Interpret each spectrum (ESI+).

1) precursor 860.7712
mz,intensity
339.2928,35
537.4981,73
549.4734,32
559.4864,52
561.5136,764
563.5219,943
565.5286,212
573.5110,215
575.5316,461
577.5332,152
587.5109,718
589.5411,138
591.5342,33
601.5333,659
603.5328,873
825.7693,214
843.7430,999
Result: Ion formula C54H102NO6+; adduct and structure open. RT 1658 s.

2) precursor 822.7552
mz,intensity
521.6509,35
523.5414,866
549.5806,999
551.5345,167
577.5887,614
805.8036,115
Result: Ion formula C51H100NO6+; adduct and structure open. A better scan would help confirm this. RT 1659 s.

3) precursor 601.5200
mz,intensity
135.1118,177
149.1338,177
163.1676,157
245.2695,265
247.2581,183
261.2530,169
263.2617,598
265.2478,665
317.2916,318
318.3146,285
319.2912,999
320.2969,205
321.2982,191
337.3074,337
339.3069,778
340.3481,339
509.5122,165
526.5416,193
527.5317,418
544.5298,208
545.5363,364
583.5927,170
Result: Ion formula probably C39H69O4+. RT 1647 s.

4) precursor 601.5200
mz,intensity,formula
93.0699,110,C7H9+
95.0855,372,C7H11+
97.1012,118,C7H13+
107.0857,110,C8H11+
109.1014,255,C8H13+
111.1170,60,C8H15+
121.1015,220,C9H13+
123.1171,156,C9H15+
133.1016,76,C10H13+
135.1172,206,C10H15+
137.1330,80,C10H17+
147.1173,49,C11H15+
149.1329,121,C11H17+
151.1486,45,C11H19+
161.1329,58,C12H17+
163.1487,75,C12H19+
175.1486,48,C13H19+
245.2274,53,C18H29+
247.2429,53,C18H31+
263.2379,141,C18H31O+
265.2535,111,C18H33O+
601.5196,999,precursor
Result: Ion formula probably C39H69O4+. RT 1647 s.

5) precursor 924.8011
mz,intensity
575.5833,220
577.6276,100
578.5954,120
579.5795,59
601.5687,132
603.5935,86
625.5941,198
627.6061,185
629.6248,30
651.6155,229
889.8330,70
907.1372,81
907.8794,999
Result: Ion formula C59H106NO6+; adduct and structure open. A better scan would help confirm this. RT 1650 s.

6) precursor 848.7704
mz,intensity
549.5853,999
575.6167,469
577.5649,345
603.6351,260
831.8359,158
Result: Ion formula probably C53H102NO6+. RT 1659 s.

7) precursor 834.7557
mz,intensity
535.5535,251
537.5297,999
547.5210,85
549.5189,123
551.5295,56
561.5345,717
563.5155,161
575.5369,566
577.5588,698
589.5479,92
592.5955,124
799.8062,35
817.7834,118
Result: Ion formula C52H100NO6+; adduct and structure open. A better scan would help confirm this. RT 1655 s.

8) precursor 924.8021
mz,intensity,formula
287.2191,56,
339.2995,34,
577.5468,143,
601.6177,68,
603.5731,999,C40H75O3+
623.5374,81,
625.5469,335,C41H71NO3+•
627.5803,79,
651.5671,141,
889.8032,55,
907.8239,829,
Result: Ion formula probably C59H106NO6+. RT 1659 s.

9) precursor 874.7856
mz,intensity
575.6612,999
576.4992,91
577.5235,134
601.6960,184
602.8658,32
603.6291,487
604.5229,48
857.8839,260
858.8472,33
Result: Ion formula probably C55H104NO6+. A better scan would help confirm this. RT 1660 s.

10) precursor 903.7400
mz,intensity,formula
599.6346,49,
601.6548,99,
603.6613,39,
621.6508,723,
622.9260,58,
623.6319,999,C41H83O3+
624.6042,44,
625.6182,76,
885.8882,106,
Result: Ion C57H100NaO6+, likely [M+Na]+ of C57H100O6; structure open. Class: Glycerolipids. A better scan would help confirm this. RT 1641 s.

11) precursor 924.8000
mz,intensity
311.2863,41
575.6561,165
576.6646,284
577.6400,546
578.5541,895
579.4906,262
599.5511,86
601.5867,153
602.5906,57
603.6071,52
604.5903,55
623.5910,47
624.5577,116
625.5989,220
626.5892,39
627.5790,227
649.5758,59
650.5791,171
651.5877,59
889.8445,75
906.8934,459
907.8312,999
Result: Ion formula probably C59H106NO6+. RT 1642 s.

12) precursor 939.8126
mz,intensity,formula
90.9716,60,
144.1282,65,
165.1277,96,C11H17O+
175.1509,66,
176.0559,52,C6H10NO5+
200.9113,55,
216.7889,56,
227.9395,57,
291.2327,999,C19H31O2+
305.1505,57,C16H21N2O4+
305.1750,54,C18H25O4+
347.2601,96,C22H35O3+
361.7246,66,
398.1045,60,
438.1402,57,
453.0083,67,
474.3601,60,C29H48NO4+
726.1895,58,
739.2295,71,
829.2126,68,
893.7262,62,
Result: Ion formula probably C59H107N2O6+. This ion alone may not settle the call. RT 1641 s.

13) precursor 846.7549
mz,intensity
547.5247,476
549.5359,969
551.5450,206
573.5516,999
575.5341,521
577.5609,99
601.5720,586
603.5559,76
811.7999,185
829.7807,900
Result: Ion formula probably C53H100NO6+. RT 1640 s.

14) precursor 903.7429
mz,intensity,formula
571.5320,69,C35H71O5+
597.5303,310,
598.5572,38,
599.5587,238,C44H71+
601.5702,67,
603.5972,79,
619.5194,345,
620.6040,43,
621.5618,999,
622.5824,102,
623.5533,777,
624.5952,103,
625.5752,716,C39H77O5+
626.5609,64,
646.6563,41,
647.5663,543,
648.5515,41,
649.5999,99,
885.8828,140,
886.8762,53,
Result: Ion formula probably C57H100NaO6+. RT 1651 s.

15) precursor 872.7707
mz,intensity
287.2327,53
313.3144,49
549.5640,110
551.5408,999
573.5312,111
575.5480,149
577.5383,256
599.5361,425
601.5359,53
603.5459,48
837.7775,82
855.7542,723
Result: Ion formula probably C55H102NO6+. RT 1655 s.

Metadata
Instrument: LTQ Velos ETD
Study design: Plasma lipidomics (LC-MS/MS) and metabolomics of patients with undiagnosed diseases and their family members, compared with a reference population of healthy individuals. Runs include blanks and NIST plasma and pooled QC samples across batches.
Run type: pooled QC
Method: LC-MS/MS lipidomics, positive mode
Dataset: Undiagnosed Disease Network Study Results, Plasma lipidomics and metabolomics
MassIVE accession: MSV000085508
